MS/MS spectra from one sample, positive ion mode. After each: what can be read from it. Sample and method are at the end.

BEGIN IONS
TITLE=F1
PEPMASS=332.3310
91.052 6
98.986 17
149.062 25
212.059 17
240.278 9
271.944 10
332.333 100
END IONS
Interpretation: Tentative composition C23H42N+. This scan alone may not settle the call. Eluted at 1.6 min.

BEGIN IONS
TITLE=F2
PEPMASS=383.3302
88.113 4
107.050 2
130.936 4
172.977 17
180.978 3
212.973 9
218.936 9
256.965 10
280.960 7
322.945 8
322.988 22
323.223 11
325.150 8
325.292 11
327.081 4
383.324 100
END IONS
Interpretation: Fragments with one fitting formula: 107.050 C7H7O+, 88.113 C5H14N+. Eluted at 1.6 min.

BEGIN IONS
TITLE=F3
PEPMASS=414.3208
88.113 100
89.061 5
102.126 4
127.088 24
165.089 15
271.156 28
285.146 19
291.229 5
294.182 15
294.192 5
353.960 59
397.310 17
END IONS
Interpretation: Tentative composition C23H44NO5+. This scan alone may not settle the call. Eluted at 1.6 min.

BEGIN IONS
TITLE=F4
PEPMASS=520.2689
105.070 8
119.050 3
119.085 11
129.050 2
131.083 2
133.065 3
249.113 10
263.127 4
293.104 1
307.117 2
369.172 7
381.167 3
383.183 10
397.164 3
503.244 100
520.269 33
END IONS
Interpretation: Tentative composition C31H38NO6+. Estimated probability 0.58. Eluted at 1.7 min.
Assigned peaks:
105.070 = C8H9+
119.085 = C9H11+
249.113 = C14H17O4+
383.183 = C23H27O5+ loss of C8H11NO
503.244 = C31H35O6+ loss of NH3
520.269 = C31H38NO6+ (precursor)

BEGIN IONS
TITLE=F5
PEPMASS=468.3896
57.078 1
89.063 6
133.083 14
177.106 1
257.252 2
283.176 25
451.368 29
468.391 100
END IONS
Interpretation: Tentative composition C24H54NO7+. This scan alone may not settle the call. Eluted at 1.8 min.

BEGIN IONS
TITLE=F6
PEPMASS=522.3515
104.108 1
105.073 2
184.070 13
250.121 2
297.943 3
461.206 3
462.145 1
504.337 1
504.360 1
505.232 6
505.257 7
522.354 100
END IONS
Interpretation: Tentative composition C26H53NO7P+. Eluted at 1.8 min.

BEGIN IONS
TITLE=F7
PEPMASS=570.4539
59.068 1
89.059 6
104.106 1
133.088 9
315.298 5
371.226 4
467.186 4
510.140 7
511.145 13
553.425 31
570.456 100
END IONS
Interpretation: Tentative composition C29H64NO9+. This scan alone may not settle the call. Eluted at 1.8 min.

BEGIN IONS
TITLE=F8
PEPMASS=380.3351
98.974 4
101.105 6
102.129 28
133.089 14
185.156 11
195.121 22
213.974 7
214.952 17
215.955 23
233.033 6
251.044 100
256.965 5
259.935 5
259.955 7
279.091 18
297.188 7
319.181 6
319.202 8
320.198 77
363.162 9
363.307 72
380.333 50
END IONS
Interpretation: Tentative composition C20H46NO5+. This scan alone may not settle the call. Much of the strong signal is not assigned to this ion. Eluted at 1.8 min.

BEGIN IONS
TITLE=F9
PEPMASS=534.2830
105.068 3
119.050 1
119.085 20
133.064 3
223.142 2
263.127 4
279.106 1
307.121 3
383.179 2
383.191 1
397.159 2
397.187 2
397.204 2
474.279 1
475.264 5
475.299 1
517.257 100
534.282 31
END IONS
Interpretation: Neutral losses: NH3 to 517.257. Fragments with one fitting formula: 119.085 C9H11+. Eluted at 1.9 min.

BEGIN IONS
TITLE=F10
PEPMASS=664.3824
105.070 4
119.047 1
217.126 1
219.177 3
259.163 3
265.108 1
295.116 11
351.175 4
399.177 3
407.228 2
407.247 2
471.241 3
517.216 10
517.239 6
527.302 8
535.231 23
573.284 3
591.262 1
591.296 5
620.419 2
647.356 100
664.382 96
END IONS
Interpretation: Neutral losses: NH3 to 647.356. Eluted at 2.1 min.

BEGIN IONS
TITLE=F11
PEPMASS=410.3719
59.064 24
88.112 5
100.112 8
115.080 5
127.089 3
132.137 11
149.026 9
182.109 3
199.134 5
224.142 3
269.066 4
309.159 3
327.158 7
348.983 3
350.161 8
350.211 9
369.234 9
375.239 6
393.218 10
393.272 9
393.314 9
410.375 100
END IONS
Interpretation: Fragments with one fitting formula: 100.112 C6H14N+, 88.112 C5H14N+. Eluted at 2.1 min.

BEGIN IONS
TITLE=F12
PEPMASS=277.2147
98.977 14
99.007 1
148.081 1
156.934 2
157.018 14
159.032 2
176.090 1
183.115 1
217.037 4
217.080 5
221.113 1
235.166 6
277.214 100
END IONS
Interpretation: Tentative composition C16H30NaO2+. Another ion of the same compound would help confirm this. Eluted at 2.1 min.

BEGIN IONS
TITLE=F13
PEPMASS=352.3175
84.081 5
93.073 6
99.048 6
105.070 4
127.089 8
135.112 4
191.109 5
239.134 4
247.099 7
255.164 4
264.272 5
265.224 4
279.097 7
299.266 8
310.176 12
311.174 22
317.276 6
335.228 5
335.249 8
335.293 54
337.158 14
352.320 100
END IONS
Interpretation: Neutral losses: NH3 to 335.293. Fragments with one fitting formula: 105.070 C8H9+, 84.081 C5H10N+. Eluted at 2.1 min.

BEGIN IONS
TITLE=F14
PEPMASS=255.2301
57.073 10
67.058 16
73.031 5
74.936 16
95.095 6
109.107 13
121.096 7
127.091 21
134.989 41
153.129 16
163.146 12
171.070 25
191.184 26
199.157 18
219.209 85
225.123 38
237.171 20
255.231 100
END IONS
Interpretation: Tentative composition C16H31O2+. This scan alone may not settle the call. Eluted at 2.2 min.

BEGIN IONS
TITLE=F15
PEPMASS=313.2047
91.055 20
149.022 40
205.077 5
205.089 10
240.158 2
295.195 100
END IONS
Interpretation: Neutral losses: H2O to 295.195. Fragments with one fitting formula: 91.055 C7H7+. Commonly read as 91.055 (benzyl or tropylium), though other structures fit. Eluted at 2.2 min.

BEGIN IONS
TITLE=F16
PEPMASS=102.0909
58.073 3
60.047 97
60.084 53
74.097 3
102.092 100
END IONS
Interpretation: Tentative composition C5H12NO+. Eluted at 2.3 min.

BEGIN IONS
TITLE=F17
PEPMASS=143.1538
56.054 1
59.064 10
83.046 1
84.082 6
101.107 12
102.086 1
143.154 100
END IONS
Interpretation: Ion C8H19N2+, likely [M+H]+ of C8H18N2; structure open. Eluted at 2.3 min.

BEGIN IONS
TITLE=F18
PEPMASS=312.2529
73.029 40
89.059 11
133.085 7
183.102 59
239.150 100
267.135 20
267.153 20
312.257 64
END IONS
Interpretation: The ion is C18H34NO3+. Eluted at 2.3 min.

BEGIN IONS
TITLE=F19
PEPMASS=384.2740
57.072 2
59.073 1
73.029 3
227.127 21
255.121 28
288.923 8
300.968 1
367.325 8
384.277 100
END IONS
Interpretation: Fragments with one fitting formula: 73.029 C3H5O2+. Formula candidates: C21H38NO5+ (61% of fragment height). Eluted at 2.3 min.

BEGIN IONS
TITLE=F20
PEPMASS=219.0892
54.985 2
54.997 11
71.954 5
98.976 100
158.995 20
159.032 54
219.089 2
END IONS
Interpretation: Reads as metal adduct ion. Estimated probability 0.71. Eluted at 2.3 min.

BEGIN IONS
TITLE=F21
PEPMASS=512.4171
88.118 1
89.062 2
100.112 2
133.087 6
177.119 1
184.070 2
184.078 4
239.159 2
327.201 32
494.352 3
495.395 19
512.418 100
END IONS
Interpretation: Tentative composition C26H58NO8+. This scan alone may not settle the call. Estimated probability 0.63. Eluted at 2.3 min.
Structure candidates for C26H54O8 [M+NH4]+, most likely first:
Dodecylheptaglycol, CCCCCCCCCCCCOCCOCCOCCOCCOCCOCCOCCO 29%
not listed 71%
Assigned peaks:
133.087 = C6H13O3+
327.201 = C14H31O8+ loss of C12H27N
512.418 = C26H58NO8+ (precursor)

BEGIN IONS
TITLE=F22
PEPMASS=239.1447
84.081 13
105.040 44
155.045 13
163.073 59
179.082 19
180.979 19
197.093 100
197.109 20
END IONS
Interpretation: No annotation. Eluted at 2.4 min.

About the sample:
Species: Homo sapiens
Method: QTOF positive mode
Material: subcutaneous adipose tissue
Treatment: one hour after acute exercise
Project: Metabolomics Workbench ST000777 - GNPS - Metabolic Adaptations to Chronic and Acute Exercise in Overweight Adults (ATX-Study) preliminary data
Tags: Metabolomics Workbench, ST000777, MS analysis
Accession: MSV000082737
